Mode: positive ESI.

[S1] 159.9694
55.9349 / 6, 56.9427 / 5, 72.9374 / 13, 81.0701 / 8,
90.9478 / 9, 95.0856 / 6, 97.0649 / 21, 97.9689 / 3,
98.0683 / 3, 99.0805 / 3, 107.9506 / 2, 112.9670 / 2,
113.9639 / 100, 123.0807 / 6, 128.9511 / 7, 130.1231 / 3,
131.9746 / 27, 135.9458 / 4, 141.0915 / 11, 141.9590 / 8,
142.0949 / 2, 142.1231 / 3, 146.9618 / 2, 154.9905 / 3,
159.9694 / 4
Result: Likely inorganic or metal-containing ion. RT = 82 s

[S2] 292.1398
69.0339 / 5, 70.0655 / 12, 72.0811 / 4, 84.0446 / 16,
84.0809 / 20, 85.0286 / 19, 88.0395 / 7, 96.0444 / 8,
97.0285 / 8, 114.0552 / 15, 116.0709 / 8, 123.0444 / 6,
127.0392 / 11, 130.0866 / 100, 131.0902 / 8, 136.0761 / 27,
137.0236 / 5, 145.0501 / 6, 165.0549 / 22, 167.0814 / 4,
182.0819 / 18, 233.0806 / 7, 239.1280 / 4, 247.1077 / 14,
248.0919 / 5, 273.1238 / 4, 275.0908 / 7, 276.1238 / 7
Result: Ion formula probably C12H22NO7+. RT = 82 s

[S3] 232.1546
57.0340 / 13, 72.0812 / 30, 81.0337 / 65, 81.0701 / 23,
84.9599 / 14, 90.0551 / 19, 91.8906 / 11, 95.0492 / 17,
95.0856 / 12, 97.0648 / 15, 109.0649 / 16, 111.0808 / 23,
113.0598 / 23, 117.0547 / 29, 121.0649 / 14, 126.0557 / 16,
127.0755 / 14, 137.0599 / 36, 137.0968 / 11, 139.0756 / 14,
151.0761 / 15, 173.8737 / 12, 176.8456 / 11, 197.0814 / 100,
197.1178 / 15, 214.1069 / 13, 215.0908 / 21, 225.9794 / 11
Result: Ion formula probably C11H22NO4+. RT = 83 s

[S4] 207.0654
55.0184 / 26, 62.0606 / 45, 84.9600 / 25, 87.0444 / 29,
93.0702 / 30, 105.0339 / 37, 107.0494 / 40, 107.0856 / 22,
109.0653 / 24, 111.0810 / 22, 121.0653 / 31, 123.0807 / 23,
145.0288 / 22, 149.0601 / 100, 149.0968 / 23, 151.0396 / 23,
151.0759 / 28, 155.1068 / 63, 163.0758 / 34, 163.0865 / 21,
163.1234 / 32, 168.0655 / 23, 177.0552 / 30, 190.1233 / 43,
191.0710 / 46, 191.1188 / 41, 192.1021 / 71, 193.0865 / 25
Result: The ion is C11H11O4+. RT = 83 s

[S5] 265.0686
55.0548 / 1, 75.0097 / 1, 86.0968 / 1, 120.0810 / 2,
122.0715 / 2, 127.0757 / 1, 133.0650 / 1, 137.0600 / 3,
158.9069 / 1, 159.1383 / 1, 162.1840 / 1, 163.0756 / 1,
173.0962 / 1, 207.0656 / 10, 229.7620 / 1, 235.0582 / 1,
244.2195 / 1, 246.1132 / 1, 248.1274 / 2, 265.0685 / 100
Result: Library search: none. No formula scored well. Neutral losses: CH2O to 235.0582. By mass alone: 127.0757 C7H11O2+, 122.0715 C6H8N3+, 86.0968 C5H12N+. RT = 84 s

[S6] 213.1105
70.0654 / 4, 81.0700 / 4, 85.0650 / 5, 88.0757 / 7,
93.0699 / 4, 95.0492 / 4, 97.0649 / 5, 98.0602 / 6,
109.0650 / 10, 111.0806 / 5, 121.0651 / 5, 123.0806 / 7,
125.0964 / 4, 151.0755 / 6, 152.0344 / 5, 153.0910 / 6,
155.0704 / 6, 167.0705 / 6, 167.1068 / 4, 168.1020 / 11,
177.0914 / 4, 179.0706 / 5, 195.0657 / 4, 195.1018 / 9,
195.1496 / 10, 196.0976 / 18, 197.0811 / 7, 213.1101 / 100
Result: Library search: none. No formula scored well. By mass alone: 123.0806 C8H11O+, 109.0650 C7H9O+, 88.0757 C4H10NO+. RT = 85 s

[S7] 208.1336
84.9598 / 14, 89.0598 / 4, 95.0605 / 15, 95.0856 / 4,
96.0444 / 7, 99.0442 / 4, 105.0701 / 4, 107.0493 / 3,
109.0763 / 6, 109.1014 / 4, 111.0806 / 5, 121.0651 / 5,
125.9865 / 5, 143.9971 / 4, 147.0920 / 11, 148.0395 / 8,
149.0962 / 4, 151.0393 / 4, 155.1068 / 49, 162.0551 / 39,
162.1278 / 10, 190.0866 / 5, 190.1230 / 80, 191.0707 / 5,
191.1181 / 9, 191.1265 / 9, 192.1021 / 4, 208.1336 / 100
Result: Ion formula probably C12H18NO2+. RT = 86 s

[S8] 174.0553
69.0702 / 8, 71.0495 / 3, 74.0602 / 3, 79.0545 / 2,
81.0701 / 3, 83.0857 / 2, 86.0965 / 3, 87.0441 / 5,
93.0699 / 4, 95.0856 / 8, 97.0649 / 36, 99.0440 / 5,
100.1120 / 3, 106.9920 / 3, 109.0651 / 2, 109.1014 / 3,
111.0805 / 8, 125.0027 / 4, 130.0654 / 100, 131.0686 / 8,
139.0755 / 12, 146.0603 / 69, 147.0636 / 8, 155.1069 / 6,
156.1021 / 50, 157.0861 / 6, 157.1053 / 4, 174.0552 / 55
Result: C10H8NO2+; most likely C10H7NO2 as [M+H]+. No structure assigned. RT = 86 s.
Candidates for C10H7NO2 [M+H]+, with the chance of each: 2-quinolinecarboxylic acid, O=C(O)c1ccc2ccccc2n1 0.39 | not listed 0.61

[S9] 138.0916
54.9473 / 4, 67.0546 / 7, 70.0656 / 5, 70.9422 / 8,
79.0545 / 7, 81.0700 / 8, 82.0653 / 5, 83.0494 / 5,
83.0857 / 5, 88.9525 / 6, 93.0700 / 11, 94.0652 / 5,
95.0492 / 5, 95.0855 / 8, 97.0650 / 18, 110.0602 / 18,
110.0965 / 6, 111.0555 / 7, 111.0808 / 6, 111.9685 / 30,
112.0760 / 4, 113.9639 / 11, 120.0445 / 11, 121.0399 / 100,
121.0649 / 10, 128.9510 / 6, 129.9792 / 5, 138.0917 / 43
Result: Ion formula probably C8H12NO+. Much of the strong signal is not assigned to this ion. RT = 86 s

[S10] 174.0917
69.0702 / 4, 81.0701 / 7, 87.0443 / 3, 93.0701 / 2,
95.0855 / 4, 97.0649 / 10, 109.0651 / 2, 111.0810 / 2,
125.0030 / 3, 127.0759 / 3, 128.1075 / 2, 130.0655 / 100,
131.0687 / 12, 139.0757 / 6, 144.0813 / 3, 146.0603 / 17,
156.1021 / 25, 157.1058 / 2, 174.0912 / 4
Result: C11H12NO+; most likely C11H11NO as [M+H]+. No structure assigned. Class: Indoles and derivatives. RT = 88 s.
Candidates for C11H11NO [M+H]+, with the chance of each: 3-(1H-indol-3-yl)propanal, O=CCCc1c[nH]c2ccccc12 0.35 | not listed 0.65

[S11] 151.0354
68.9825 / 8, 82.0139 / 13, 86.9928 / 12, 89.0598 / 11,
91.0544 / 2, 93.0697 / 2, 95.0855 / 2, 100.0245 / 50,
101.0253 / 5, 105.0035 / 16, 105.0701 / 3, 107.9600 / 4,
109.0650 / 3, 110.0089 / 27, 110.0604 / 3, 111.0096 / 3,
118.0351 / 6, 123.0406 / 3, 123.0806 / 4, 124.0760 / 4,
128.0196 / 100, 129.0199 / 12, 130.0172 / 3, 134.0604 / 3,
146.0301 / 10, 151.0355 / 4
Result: Reads as magnesium adduct ion (MgC5H7N2O2+). RT = 88 s

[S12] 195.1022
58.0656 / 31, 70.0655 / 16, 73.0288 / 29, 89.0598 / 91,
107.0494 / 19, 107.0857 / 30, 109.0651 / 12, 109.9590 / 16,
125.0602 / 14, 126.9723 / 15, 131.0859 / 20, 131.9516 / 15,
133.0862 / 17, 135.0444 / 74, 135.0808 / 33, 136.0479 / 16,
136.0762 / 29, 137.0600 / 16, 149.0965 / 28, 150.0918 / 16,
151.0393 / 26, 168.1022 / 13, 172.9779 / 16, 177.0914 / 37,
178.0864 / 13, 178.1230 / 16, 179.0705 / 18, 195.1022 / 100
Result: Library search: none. No formula scored well. Neutral losses: H2O to 177.0914, CH2O2 to 149.0965, C2H4O2 to 135.0808, CH2O2 + H2O to 131.0859. By mass alone: 135.0808 C9H11O+, 89.0598 C4H9O2+, 58.0656 C3H8N+. RT = 89 s

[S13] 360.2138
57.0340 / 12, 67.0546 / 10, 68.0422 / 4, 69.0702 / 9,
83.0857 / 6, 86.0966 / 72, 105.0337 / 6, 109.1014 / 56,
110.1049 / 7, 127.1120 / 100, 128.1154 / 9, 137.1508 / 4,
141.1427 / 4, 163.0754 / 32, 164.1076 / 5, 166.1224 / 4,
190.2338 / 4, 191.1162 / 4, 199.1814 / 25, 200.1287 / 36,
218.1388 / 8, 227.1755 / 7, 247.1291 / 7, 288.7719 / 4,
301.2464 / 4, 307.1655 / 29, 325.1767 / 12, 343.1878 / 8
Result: C16H30N3O6+; most likely C16H29N3O6 as [M+H]+. No structure assigned. This scan alone may not settle the call. RT = 90 s.
Candidates for C16H29N3O6 [M+H]+, with the chance of each: Ile-Ile-Asp, CCC(C)C(N)C(=O)NC(C(=O)NC(CC(=O)O)C(=O)O)C(C)CC 0.08 | Ile-Leu-Asp, CCC(C)C(N)C(=O)NC(CC(C)C)C(=O)NC(CC(=O)O)C(=O)O 0.06 | Leu-Ile-Asp, CCC(C)C(NC(=O)C(N)CC(C)C)C(=O)NC(CC(=O)O)C(=O)O 0.06 | Leu-Leu-Asp, CC(C)CC(N)C(=O)NC(CC(C)C)C(=O)NC(CC(=O)O)C(=O)O 0.05 | not listed 0.75

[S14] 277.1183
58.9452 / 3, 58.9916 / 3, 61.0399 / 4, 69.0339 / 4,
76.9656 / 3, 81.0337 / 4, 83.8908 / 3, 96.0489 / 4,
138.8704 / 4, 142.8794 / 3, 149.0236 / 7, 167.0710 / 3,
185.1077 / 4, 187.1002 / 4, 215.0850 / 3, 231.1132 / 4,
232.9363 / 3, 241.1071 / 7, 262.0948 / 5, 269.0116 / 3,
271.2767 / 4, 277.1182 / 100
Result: The ion is C14H17N2O4+. This scan alone may not settle the call. RT = 90 s

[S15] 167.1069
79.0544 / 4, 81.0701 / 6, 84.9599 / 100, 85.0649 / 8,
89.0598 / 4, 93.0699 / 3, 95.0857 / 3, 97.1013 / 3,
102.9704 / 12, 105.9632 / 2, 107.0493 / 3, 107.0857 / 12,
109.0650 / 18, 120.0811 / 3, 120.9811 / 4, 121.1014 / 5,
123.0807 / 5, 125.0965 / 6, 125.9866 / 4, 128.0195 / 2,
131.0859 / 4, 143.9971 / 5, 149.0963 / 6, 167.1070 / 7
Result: C10H15O2+; most likely C10H14O2 as [M+H]+. No structure assigned. Much of the strong signal is not assigned to this ion. RT = 91 s

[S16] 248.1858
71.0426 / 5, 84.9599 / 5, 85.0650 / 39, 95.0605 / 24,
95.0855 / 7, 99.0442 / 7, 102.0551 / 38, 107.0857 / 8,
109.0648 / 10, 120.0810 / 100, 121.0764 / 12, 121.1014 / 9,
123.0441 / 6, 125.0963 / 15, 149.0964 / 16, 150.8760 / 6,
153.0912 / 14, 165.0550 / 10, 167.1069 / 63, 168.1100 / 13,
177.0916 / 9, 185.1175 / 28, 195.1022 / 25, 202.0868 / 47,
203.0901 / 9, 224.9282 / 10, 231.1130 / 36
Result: The ion is C12H26NO4+. This scan alone may not settle the call. RT = 92 s

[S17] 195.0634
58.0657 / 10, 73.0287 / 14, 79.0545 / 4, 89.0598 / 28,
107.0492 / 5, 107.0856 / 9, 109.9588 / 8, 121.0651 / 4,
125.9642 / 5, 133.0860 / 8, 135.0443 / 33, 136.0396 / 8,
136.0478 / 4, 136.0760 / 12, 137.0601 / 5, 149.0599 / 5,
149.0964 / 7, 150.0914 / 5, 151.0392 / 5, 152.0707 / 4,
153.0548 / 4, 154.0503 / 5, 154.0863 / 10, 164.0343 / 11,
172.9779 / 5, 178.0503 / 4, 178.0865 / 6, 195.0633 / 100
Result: Ion formula probably C8H12NaO4+. Another ion of the same compound would help confirm this. RT = 92 s

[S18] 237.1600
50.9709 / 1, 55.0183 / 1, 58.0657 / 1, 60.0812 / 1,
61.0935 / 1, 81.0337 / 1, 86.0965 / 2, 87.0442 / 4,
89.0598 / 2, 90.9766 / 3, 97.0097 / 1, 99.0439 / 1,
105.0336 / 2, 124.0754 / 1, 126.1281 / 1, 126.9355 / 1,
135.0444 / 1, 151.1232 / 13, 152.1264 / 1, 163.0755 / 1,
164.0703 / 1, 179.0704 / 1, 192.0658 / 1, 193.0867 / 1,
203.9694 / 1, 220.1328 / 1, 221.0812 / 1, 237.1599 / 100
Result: Ion formula probably C13H21N2O2+. RT = 94 s

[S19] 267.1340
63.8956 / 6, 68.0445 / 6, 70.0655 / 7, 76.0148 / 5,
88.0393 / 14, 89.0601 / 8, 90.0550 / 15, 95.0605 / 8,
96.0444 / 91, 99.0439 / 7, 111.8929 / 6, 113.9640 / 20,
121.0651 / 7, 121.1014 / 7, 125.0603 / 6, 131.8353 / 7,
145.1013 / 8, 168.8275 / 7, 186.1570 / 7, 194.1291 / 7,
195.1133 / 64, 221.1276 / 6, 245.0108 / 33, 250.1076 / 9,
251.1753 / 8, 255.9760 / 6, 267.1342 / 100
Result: C13H19N2O4+; most likely C13H18N2O4 as [M+H]+. No structure assigned. RT = 94 s

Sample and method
Sample origin: Homo sapiens
Instrument: Q Exactive
Study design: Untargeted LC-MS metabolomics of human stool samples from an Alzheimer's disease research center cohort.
Run details: material: stool
Study: U19 Stanford ADRC Samples
Accession: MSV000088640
